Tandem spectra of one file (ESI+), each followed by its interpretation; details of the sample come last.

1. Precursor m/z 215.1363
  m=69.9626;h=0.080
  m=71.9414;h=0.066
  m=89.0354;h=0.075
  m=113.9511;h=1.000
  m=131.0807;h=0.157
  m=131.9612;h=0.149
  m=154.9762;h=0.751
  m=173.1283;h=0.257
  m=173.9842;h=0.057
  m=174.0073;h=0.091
Small ions: 173.1283 C8H17N2O2+, 131.0807 C5H11N2O2+. RT = 16.7 min

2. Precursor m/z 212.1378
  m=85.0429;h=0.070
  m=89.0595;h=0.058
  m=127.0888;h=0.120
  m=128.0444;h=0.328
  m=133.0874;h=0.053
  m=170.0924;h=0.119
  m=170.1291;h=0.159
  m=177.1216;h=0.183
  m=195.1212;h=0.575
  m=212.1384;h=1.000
Small ions: 89.0595 C4H9O2+. RT = 18.3 min

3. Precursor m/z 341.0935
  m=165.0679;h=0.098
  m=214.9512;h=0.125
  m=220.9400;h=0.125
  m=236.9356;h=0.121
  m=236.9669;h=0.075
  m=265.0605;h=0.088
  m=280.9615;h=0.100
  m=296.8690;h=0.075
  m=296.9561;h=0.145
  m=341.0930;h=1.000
Tentative composition C19H18O4P+. RT = 18.8 min

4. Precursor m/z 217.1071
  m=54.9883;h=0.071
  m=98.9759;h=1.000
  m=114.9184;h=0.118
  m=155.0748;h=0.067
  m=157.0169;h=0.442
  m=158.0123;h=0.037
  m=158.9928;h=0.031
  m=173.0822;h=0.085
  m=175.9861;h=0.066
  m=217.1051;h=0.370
Tentative composition C10H17O5+. The call may need more than this one scan. Much of the strong signal is not assigned to this ion. RT = 18.9 min

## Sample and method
Organism or sample type: Homo sapiens
Study design: Obese subfertile women underwent a very low energy diet with liquid meal replacement or standard dietary counseling and education. Plasma was profiled before and after the intervention to assess metabolic effects of weight reduction.
Run details: material: plasma
Study: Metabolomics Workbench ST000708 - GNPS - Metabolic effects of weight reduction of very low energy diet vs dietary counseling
